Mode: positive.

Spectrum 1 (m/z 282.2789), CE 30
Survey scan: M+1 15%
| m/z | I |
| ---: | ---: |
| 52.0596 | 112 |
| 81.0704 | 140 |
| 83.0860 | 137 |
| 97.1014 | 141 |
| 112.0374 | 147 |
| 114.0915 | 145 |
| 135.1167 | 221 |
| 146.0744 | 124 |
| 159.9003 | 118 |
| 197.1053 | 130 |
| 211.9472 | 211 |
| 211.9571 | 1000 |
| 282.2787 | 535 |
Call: Best ion formula, uncertain: C18H36NO+. This scan alone may not settle the call. Much of the strong signal is not assigned to this ion. It comes off at 23.8 min.

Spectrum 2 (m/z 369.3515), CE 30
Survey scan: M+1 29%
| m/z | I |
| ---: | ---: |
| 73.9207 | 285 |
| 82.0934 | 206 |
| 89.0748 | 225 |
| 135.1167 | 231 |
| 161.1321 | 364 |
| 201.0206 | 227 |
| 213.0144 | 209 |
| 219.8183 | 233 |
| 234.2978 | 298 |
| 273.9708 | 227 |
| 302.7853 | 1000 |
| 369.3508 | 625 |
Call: Ion formula C27H45+; adduct and structure open. This scan alone may not settle the call. Much of the strong signal is not assigned to this ion. It comes off at 23.8 min.

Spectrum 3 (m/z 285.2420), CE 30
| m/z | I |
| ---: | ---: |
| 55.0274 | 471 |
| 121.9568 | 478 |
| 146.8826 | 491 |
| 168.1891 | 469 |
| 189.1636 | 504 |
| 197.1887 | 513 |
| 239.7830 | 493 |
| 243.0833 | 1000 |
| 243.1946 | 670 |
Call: Best ion formula, uncertain: C17H33O3+. The spectrum may be mixed. It comes off at 23.8 min.

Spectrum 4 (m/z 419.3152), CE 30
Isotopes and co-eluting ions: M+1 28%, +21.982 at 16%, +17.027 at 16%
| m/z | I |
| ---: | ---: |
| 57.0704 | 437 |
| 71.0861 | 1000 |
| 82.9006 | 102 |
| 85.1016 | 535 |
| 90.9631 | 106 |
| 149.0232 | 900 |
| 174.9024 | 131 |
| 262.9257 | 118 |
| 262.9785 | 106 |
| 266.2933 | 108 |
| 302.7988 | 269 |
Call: Likely formula C26H42O4 ([M+H]+, ion C26H43O4+). Confidence 0.95. It comes off at 23.8 min.
Structure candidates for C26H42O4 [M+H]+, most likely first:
- 30% Diisononyl phthalate, CC(C)CCCCCCOC(=O)c1ccccc1C(=O)OCCCCCCC(C)C
- 5% Bis(3,5,5-trimethylhexyl) phthalate, CC(CCOC(=O)c1ccccc1C(=O)OCCC(C)CC(C)(C)C)CC(C)(C)C
- 3% bis(2,4-dimethylheptyl) benzene-1,2-dicarboxylate, CCCC(C)CC(C)COC(=O)c1ccccc1C(=O)OCC(C)CC(C)CCC
- 62% something else
Peak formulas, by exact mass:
- 57.0704 C4H9+
- 71.0861 C5H11+
- 85.1016 C6H13+
- 149.0232 C8H5O3+

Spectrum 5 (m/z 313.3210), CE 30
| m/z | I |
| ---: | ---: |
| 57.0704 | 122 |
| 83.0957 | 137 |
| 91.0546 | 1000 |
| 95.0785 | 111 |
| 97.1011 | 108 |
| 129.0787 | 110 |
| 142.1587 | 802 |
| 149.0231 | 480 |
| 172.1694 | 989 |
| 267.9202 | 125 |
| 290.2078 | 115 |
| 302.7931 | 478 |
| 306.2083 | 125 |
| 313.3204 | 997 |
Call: Best ion formula, uncertain: C19H41N2O+. Confidence 0.62. The spectrum may be mixed. It comes off at 23.8 min.
Peak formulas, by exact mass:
- 57.0704 C4H9+
- 91.0546 C7H7+
- 97.1011 C7H13+
- 142.1587 C9H20N+
- 172.1694 C10H22NO+
- 313.3204 C19H41N2O+ precursor

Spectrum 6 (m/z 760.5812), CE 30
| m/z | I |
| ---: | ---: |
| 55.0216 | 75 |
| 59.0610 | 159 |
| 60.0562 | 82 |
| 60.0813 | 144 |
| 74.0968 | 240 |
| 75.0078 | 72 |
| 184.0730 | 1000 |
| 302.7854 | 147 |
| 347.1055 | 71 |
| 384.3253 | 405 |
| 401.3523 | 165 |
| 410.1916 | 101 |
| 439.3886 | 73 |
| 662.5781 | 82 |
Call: Tentatively the lipid PC 34:1 (C42H82NO8P, [M+H]+). This scan alone may not settle the call. Confidence 0.68. The spectrum may be mixed. It comes off at 23.9 min.
Peak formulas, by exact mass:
- 60.0813 C3H10N+
- 74.0968 C4H12N+
- 75.0078 C2H3O3+
- 184.0730 C5H15NO4P+

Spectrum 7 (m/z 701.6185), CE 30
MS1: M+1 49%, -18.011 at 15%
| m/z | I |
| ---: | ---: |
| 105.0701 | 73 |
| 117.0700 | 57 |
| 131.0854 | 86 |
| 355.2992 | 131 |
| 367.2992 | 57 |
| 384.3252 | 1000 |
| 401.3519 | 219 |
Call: Best ion formula, uncertain: C44H81N2O4+. Confidence 0.67. It comes off at 23.9 min.
Structure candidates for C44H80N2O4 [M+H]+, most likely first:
- 51% CCCCCCC(O)CCCCCCCCCCC(=O)NCc1cccc(CNC(=O)CCCCCCCCCCC(O)CCCCCC)c1
- 49% something else
Peak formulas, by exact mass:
- 105.0701 C8H9+
- 117.0700 C9H9+
- 131.0854 C10H11+

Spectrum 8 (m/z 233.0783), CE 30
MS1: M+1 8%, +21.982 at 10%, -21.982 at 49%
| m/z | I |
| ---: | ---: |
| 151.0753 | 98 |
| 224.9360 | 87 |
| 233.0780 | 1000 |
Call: Tentatively 2-(2-Hydroxyethoxy)ethyl benzoate, O=C(OCCOCCO)c1ccccc1 (C11H14O4, [M+Na]+). Class: Benzene and substituted derivatives. This ion alone may not settle the call. Confidence 0.52. It comes off at 23.9 min.
Peak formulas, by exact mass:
- 151.0753 C9H11O2+
- 233.0780 C11H14NaO4+ precursor

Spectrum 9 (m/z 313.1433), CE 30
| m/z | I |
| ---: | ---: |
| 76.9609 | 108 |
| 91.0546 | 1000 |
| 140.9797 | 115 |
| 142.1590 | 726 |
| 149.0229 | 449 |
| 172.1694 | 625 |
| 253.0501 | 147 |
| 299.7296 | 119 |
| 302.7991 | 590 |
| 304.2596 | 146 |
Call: Tentatively Benzyl butyl phthalate, CCCCOC(=O)c1ccccc1C(=O)OCc1ccccc1 or a related isomer (C19H20O4, [M+H]+). Much of the strong signal is not assigned to this ion. The spectrum may be mixed. It comes off at 23.9 min.

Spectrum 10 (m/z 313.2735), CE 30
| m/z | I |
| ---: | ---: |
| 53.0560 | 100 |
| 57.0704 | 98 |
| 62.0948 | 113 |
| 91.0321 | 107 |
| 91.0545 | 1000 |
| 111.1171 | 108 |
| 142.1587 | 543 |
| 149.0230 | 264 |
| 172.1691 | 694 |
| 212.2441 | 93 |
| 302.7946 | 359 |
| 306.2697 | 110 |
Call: Unknown. The spectrum may be mixed. It comes off at 23.9 min.

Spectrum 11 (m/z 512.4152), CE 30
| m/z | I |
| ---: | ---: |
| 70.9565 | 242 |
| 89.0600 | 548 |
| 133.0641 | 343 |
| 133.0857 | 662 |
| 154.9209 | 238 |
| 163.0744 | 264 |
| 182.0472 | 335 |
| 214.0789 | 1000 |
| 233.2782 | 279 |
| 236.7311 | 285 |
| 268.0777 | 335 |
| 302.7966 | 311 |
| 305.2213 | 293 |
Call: Best ion formula, uncertain: C26H58NO8+. This spectrum alone may not be enough to confirm it. It comes off at 23.9 min.

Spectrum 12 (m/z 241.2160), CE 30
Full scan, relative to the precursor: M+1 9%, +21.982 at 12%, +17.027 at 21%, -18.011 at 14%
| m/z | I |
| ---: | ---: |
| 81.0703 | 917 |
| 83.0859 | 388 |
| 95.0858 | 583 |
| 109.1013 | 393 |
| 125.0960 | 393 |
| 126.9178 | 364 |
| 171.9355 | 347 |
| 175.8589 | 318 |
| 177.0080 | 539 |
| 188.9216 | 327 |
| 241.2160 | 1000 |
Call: Best ion formula, uncertain: C15H29O2+. Confidence 0.81. It comes off at 23.9 min.
Peak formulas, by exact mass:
- 81.0703 C6H9+
- 83.0859 C6H11+
- 95.0858 C7H11+
- 109.1013 C8H13+
- 125.0960 C8H13O+
- 241.2160 C15H29O2+ precursor

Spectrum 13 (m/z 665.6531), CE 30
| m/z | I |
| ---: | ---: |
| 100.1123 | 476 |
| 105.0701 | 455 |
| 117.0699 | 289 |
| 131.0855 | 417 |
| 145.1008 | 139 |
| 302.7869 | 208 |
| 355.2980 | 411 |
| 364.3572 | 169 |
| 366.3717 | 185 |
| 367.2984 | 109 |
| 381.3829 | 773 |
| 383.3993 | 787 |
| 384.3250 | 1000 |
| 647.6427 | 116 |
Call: Likely formula C42H84N2O3 ([M+H]+, ion C42H85N2O3+). The spectrum may be mixed. It comes off at 23.9 min.

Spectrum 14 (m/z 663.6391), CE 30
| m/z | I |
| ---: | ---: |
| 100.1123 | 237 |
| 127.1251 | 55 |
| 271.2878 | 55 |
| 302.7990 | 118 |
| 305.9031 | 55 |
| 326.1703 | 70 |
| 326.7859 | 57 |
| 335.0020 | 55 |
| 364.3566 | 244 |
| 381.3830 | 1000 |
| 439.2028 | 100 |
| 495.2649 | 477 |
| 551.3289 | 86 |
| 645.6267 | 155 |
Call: Ion formula C42H83N2O3+; adduct and structure open. This ion alone may not settle the call. The spectrum may be mixed. It comes off at 23.9 min.

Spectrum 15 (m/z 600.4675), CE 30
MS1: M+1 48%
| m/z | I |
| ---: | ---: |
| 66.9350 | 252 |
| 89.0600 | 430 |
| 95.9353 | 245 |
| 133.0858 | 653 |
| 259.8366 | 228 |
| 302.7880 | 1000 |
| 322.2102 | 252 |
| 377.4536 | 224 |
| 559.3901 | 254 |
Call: Ion formula C30H66NO10+; adduct and structure open. Much of the strong signal is not assigned to this ion. It comes off at 23.9 min.

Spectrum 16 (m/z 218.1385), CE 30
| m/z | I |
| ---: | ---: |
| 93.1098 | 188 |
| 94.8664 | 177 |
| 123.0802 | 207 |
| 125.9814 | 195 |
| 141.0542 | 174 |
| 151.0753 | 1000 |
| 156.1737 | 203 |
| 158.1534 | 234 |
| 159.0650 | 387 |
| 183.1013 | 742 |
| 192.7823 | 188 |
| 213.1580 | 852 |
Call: Best ion formula, uncertain: C10H20NO4+. Confidence 0.68. The spectrum may be mixed. It comes off at 23.9 min.
Peak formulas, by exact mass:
- 123.0802 C8H11O+
- 141.0542 C7H9O3+
- 151.0753 C9H11O2+
- 159.0650 C7H11O4+
- 183.1013 C10H15O3+

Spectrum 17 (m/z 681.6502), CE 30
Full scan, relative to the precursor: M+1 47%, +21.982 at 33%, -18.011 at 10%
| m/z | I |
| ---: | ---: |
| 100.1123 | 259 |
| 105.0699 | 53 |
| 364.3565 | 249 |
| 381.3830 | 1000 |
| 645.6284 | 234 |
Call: Ion formula C42H85N2O4+; adduct and structure open. It comes off at 23.9 min.

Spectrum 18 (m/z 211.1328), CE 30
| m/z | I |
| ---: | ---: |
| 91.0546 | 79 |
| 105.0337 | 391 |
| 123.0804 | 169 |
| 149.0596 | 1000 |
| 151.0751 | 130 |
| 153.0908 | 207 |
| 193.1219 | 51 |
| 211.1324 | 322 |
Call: Likely formula C12H18O3 ([M+H]+, ion C12H19O3+). Confidence 0.89. The spectrum may be mixed. It comes off at 23.9 min.
Peak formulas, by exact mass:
- 91.0546 C7H7+
- 105.0337 C7H5O+
- 123.0804 C8H11O+
- 149.0596 C9H9O2+
- 151.0751 C9H11O2+
- 153.0908 C9H13O2+
- 193.1219 C12H17O2+
- 211.1324 C12H19O3+ precursor

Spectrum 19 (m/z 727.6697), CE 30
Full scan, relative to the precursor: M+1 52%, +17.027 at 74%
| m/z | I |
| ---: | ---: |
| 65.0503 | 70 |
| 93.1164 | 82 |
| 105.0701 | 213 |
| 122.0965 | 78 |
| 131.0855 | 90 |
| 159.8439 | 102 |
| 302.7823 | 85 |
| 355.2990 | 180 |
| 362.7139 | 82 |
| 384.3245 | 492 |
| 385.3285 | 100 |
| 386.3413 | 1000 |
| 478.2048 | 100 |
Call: Not annotated. It comes off at 23.9 min.

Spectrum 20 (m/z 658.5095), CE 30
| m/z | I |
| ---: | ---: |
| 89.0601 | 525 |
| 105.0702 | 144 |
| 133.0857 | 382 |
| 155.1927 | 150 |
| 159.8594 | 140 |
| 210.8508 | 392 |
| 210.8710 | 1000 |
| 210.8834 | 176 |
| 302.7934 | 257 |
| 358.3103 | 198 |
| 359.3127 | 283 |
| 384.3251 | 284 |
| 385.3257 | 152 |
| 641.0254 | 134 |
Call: Best ion formula, uncertain: C33H72NO11+. This spectrum alone may not be enough to confirm it. Much of the strong signal is not assigned to this ion. The spectrum may be mixed. It comes off at 23.9 min.

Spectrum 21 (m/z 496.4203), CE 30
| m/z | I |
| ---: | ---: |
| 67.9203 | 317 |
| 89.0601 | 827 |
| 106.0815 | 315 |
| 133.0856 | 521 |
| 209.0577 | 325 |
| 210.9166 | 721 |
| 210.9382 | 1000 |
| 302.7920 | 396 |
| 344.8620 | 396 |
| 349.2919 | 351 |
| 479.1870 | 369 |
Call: Best ion formula, uncertain: C26H58NO7+. Much of the strong signal is not assigned to this ion. It comes off at 23.9 min.

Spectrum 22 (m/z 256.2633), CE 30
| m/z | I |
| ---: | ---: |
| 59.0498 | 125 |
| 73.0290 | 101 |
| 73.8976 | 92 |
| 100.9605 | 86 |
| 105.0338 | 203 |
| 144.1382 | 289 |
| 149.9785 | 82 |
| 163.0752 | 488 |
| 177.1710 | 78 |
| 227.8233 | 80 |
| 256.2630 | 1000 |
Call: Unassigned. The spectrum may be mixed. It comes off at 23.9 min.

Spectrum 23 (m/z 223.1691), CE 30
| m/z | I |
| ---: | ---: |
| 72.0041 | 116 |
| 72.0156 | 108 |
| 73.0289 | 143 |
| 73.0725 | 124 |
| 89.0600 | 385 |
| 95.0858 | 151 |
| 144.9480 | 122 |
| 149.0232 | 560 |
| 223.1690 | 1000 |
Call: Best ion formula, uncertain: C14H23O2+. This spectrum alone may not be enough to confirm it. The spectrum may be mixed. It comes off at 23.9 min.

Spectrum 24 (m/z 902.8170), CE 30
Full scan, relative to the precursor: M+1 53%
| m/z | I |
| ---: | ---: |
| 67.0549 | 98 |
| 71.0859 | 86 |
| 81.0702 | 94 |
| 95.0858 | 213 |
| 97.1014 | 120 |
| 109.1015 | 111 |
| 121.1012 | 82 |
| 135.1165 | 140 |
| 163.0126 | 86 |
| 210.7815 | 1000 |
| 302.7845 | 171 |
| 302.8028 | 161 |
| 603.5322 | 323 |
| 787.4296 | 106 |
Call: Ion formula C57H108NO6+; adduct and structure open. Much of the strong signal is not assigned to this ion. It comes off at 23.9 min.

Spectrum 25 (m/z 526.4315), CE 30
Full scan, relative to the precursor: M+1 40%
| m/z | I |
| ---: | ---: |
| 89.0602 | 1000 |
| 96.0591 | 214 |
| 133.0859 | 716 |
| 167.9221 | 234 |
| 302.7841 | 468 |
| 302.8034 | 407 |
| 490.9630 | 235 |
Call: Unassigned. It comes off at 23.9 min.

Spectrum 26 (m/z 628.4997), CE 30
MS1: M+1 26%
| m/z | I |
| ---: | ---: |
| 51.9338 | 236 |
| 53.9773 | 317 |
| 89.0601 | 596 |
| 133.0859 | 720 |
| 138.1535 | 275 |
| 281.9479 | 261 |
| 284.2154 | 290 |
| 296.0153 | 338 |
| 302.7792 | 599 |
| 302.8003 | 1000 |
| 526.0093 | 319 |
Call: Best ion formula, uncertain: C32H70NO10+. This scan alone may not settle the call. Much of the strong signal is not assigned to this ion. It comes off at 23.9 min.

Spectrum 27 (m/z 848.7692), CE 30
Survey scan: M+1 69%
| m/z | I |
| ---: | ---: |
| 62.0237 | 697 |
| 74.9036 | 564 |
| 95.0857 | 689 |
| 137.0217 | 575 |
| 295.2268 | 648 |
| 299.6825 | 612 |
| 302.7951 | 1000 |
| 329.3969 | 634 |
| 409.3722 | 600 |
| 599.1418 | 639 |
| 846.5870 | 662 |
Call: Best ion formula, uncertain: C53H102NO6+. Much of the strong signal is not assigned to this ion. It comes off at 23.9 min.

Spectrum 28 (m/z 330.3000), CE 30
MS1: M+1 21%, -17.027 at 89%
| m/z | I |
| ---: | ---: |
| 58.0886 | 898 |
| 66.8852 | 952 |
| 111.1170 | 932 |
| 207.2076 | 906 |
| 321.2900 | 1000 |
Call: Best ion formula, uncertain: C19H40NO3+. Much of the strong signal is not assigned to this ion. It comes off at 23.9 min.

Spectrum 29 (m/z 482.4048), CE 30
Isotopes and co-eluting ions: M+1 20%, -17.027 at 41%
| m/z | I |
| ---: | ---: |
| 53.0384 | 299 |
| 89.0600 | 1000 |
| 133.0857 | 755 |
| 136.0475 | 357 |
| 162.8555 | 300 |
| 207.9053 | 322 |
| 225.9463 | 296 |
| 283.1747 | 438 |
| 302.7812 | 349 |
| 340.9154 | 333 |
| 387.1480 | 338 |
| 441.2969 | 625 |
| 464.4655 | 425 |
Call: Best ion formula, uncertain: C25H56NO7+. This spectrum alone may not be enough to confirm it. Much of the strong signal is not assigned to this ion. It comes off at 24.0 min.

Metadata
Mass spectrometer: Thermo Q Exactive HF-X Orbitrap
Preparation in this study: Cells treated 24 h, MTBE/methanol lipid extraction with SPLASH LIPIDOMIX internal standard; reversed phase C30 LC, Q Exactive HF-X, polarity switching, MS 200-1400 m/z.
Method: data-dependent MS2, positive mode
Run type: pooled QC
This injection: material: Hep3B Cells; chromatography: Reversed phase; Thermo Accucore C30 (150 x 2.1mm,2.6um)
Project: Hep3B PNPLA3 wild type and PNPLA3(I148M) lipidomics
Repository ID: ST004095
